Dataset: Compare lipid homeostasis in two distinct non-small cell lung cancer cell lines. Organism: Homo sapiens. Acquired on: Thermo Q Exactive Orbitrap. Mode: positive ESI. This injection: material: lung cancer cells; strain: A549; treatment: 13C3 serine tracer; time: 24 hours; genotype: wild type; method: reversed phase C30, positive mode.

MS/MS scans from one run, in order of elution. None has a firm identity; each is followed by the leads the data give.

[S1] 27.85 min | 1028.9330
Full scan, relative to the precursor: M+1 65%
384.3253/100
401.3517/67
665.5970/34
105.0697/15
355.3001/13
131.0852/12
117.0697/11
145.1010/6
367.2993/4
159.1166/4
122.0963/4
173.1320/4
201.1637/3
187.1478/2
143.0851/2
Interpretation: By mass alone: 145.1010 C11H13+, 131.0852 C10H11+, 117.0697 C9H9+, 105.0697 C8H9+.

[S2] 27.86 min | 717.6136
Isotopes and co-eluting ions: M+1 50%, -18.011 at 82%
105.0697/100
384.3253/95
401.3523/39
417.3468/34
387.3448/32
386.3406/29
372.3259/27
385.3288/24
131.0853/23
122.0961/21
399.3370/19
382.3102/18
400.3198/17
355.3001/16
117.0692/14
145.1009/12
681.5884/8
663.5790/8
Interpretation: Ranked ion formulas (unconfirmed): C44H81N2O5+ (89% of fragment height). If C44H81N2O5+: fragments: 417.3468 C26H45N2O2+, 401.3523 C26H45N2O+, 400.3198 C26H42NO2+, 399.3370 C26H43N2O+, 387.3448 C23H47O4+, 386.3406 C26H44NO+, 384.3253 C26H42NO+, 382.3102 C26H40NO+, 372.3259 C25H42NO+, 355.3001 C25H39O+, 145.1009 C11H13+, 131.0853 C10H11+, 122.0961 C8H12N+, 117.0692 C9H9+, 105.0697 C8H9+.

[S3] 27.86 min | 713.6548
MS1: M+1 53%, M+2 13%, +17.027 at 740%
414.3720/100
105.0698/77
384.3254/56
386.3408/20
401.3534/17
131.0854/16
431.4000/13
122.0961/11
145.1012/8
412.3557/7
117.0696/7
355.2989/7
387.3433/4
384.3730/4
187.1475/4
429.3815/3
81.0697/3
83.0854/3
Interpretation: Ranked ion formulas (unconfirmed): C46H85N2O3+ (90% of fragment height). The first would be C46H84N2O3 as [M+H]+. If C46H85N2O3+: peaks explained: 431.4000 C28H51N2O+, 414.3720 C28H48NO+, 412.3557 C28H46NO+, 401.3534 C26H45N2O+, 386.3408 C26H44NO+, 384.3254 C26H42NO+, 355.2989 C25H39O+, 145.1012 C11H13+, 131.0854 C10H11+, 122.0961 C8H12N+, 117.0696 C9H9+, 105.0698 C8H9+.

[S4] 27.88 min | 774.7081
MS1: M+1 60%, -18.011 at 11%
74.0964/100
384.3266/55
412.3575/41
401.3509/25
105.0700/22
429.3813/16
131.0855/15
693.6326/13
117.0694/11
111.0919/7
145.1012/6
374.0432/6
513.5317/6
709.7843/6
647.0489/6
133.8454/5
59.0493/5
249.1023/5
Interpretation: By mass alone: 145.1012 C11H13+, 131.0855 C10H11+, 117.0694 C9H9+, 111.0919 C6H11N2+, 105.0700 C8H9+, 74.0964 C4H12N+.

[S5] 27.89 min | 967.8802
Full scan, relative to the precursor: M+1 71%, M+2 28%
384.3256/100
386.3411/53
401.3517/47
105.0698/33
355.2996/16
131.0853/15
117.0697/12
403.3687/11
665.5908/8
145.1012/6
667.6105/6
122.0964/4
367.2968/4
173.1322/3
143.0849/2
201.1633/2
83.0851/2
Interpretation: By mass alone: 145.1012 C11H13+, 131.0853 C10H11+, 117.0697 C9H9+, 105.0698 C8H9+.

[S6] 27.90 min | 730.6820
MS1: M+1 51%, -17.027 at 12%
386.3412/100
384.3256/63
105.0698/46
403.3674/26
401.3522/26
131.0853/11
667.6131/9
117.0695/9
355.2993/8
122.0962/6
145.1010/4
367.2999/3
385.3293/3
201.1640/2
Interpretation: Ranked ion formulas (unconfirmed): C46H88N3O3+ (98% of fragment height). By mass alone: 131.0853 C10H11+, 122.0962 C8H12N+, 117.0695 C9H9+, 105.0698 C8H9+.

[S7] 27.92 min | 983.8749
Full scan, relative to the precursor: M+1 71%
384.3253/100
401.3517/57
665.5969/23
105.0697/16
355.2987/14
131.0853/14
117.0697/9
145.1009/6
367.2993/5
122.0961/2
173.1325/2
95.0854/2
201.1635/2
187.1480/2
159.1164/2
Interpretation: By mass alone: 145.1009 C11H13+, 131.0853 C10H11+, 117.0697 C9H9+, 105.0697 C8H9+.

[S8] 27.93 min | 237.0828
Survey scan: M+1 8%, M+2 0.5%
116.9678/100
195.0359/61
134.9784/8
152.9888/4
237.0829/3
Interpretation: Likely calcium adduct ion: CaC8H21O3S+.

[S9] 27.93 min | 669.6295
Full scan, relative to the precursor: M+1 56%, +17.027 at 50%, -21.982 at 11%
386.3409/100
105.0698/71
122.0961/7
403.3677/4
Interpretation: [M+H]+ of C44H80N2O2; a weak lead is CCCCCCCCCCCCCCCCCC(=O)NCc1cccc(CNC(=O)CCCCCCCCCCCCCCCCC)c1 or something close to it.
Annotated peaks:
  m/z 386.3409 C26H44NO+
  m/z 122.0961 C8H12N+
  m/z 105.0698 C8H9+
Possible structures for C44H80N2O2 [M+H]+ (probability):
  0.62 CCCCCCCCCCCCCCCCCC(=O)NCc1cccc(CNC(=O)CCCCCCCCCCCCCCCCC)c1
  0.38 something else

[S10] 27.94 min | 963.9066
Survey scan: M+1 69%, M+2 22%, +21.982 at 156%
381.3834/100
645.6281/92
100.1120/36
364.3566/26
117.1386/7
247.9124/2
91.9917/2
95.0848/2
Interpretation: By mass alone: 117.1386 C6H17N2+, 100.1120 C6H14N+.

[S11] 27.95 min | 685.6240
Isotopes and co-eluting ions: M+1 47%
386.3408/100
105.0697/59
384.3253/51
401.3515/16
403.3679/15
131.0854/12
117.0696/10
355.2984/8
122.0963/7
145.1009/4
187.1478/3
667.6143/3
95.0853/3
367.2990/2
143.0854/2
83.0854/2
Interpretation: Ion formula probably C44H81N2O3+.
Annotated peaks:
  m/z 403.3679 C26H47N2O+
  m/z 401.3515 C26H45N2O+
  m/z 386.3408 C26H44NO+
  m/z 384.3253 C26H42NO+
  m/z 355.2984 C25H39O+
  m/z 145.1009 C11H13+
  m/z 131.0854 C10H11+
  m/z 122.0963 C8H12N+
  m/z 117.0696 C9H9+
  m/z 105.0697 C8H9+
Possible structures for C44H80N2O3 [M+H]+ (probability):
  0.15 CCCCCCCCCCCCCCCCCC(=O)NCc1cccc(CNC(=O)CCCCCCCCCCC(O)CCCCCC)c1
  0.04 CCCCCCCCCCCCCCCCCC(=O)NCc1ccc(CNC(=O)CCCCCCCCCCC(O)CCCCCC)cc1 (in silico)
  0.81 something else

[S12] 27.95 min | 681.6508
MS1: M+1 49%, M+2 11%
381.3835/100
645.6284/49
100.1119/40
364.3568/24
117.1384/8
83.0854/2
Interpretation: [M+H]+ of C42H84N2O4; a weak lead is CCCCCCC(O)CCCCCCCCCCC(=O)NCCCCCCNC(=O)CCCCCCCCCCC(O)CCCCCC or something close to it. Likely class: Fatty Acyls.
Annotated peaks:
  m/z 645.6284 C42H81N2O2+ (loss of 2 H2O)
  m/z 381.3835 C24H49N2O+
  m/z 364.3568 C24H46NO+
  m/z 117.1384 C6H17N2+
  m/z 100.1119 C6H14N+
Possible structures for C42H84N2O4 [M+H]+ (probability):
  0.51 CCCCCCC(O)CCCCCCCCCCC(=O)NCCCCCCNC(=O)CCCCCCCCCCC(O)CCCCCC
  0.49 something else

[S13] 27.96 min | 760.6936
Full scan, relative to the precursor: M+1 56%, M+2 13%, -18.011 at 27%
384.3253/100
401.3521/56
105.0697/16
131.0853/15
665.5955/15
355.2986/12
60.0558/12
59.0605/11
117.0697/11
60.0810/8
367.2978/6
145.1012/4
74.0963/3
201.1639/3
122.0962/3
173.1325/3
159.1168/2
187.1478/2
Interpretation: By mass alone: 131.0853 C10H11+, 117.0697 C9H9+, 105.0697 C8H9+, 60.0810 C3H10N+, 59.0605 C2H7N2+.

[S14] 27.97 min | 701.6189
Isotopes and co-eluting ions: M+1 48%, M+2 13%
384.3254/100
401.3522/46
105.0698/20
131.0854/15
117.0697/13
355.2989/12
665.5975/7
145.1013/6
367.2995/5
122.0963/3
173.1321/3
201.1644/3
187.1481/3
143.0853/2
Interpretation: [M+H]+ of C44H80N2O4; a weak lead is CCCCCCC(O)CCCCCCCCCCC(=O)NCc1cccc(CNC(=O)CCCCCCCCCCC(O)CCCCCC)c1 or something close to it. Likely class: Fatty Acyls.
Annotated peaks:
  m/z 665.5975 C44H77N2O2+ (loss of 2 H2O)
  m/z 401.3522 C26H45N2O+
  m/z 384.3254 C26H42NO+
  m/z 367.2995 C26H39O+
  m/z 355.2989 C25H39O+
  m/z 145.1013 C11H13+
  m/z 131.0854 C10H11+
  m/z 117.0697 C9H9+
  m/z 105.0698 C8H9+
Possible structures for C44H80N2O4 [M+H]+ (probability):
  0.54 CCCCCCC(O)CCCCCCCCCCC(=O)NCc1cccc(CNC(=O)CCCCCCCCCCC(O)CCCCCC)c1
  0.46 something else

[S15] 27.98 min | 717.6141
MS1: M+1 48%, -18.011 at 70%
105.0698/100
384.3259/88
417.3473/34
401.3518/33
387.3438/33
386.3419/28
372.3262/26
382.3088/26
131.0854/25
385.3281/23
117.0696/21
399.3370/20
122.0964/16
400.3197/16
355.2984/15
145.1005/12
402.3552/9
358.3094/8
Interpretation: By mass alone: 145.1005 C11H13+, 131.0854 C10H11+, 122.0964 C8H12N+, 117.0696 C9H9+, 105.0698 C8H9+.

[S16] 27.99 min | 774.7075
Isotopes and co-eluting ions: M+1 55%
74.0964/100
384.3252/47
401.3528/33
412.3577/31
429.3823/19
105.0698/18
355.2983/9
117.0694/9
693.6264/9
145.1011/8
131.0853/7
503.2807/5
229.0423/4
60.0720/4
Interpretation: By mass alone: 145.1011 C11H13+, 131.0853 C10H11+, 117.0694 C9H9+, 105.0698 C8H9+, 74.0964 C4H12N+.

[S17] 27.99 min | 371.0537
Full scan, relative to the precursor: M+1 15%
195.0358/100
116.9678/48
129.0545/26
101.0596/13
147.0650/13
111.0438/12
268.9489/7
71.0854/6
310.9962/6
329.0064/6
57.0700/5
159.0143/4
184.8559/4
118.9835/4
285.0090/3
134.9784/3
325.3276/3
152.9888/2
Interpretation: Reads as metal adduct ion.

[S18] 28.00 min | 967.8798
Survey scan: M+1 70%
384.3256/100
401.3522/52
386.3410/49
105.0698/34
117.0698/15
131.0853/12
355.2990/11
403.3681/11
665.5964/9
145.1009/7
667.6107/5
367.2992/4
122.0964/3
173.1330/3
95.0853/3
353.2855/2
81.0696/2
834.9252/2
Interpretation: By mass alone: 145.1009 C11H13+, 131.0853 C10H11+, 117.0698 C9H9+, 105.0698 C8H9+.

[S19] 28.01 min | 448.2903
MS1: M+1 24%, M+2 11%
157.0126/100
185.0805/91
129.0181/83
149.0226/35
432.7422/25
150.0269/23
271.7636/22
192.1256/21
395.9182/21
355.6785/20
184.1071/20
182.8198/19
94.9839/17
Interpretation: Ion formula probably C22H42NO8+.
Annotated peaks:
  m/z 185.0805 C9H13O4+
  m/z 157.0126 C6H5O5+
  m/z 149.0226 C8H5O3+
  m/z 129.0181 C5H5O4+

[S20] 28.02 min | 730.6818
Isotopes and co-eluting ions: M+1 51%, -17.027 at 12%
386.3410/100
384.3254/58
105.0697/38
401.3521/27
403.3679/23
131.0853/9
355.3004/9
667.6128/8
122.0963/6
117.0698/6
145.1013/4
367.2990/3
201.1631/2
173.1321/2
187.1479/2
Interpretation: Ranked ion formulas (unconfirmed): C46H88N3O3+ (98% of fragment height). By mass alone: 131.0853 C10H11+, 122.0963 C8H12N+, 117.0698 C9H9+, 105.0697 C8H9+.

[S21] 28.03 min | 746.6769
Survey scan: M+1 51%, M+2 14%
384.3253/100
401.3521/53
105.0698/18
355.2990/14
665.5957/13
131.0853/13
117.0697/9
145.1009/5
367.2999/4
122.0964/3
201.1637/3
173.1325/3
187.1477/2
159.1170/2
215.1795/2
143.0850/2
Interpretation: Ranked ion formulas (unconfirmed): C46H88N3O4+ (100% of fragment height). By mass alone: 145.1009 C11H13+, 131.0853 C10H11+, 117.0697 C9H9+, 105.0698 C8H9+.

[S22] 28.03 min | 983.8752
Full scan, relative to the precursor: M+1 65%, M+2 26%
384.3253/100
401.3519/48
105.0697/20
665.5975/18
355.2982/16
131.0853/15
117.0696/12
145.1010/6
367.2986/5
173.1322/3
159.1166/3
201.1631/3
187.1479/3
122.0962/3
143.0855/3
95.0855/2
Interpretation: By mass alone: 145.1010 C11H13+, 131.0853 C10H11+, 117.0696 C9H9+, 105.0697 C8H9+.

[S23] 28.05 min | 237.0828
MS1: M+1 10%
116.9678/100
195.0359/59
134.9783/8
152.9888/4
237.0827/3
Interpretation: Likely calcium adduct ion: CaC8H21O3S+.

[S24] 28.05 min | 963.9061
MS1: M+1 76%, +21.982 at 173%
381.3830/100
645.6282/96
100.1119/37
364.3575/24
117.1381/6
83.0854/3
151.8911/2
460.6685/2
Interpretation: By mass alone: 117.1381 C6H17N2+, 100.1119 C6H14N+.

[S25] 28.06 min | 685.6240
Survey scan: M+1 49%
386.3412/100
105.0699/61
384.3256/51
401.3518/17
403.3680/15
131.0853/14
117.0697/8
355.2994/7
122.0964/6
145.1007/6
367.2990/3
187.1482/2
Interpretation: Ion formula probably C44H81N2O3+.
Annotated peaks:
  m/z 403.3680 C26H47N2O+
  m/z 401.3518 C26H45N2O+
  m/z 386.3412 C26H44NO+
  m/z 384.3256 C26H42NO+
  m/z 355.2994 C25H39O+
  m/z 145.1007 C11H13+
  m/z 131.0853 C10H11+
  m/z 122.0964 C8H12N+
  m/z 117.0697 C9H9+
  m/z 105.0699 C8H9+
Possible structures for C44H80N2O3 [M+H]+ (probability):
  0.15 CCCCCCCCCCCCCCCCCC(=O)NCc1cccc(CNC(=O)CCCCCCCCCCC(O)CCCCCC)c1
  0.04 CCCCCCCCCCCCCCCCCC(=O)NCc1ccc(CNC(=O)CCCCCCCCCCC(O)CCCCCC)cc1 (in silico)
  0.81 something else
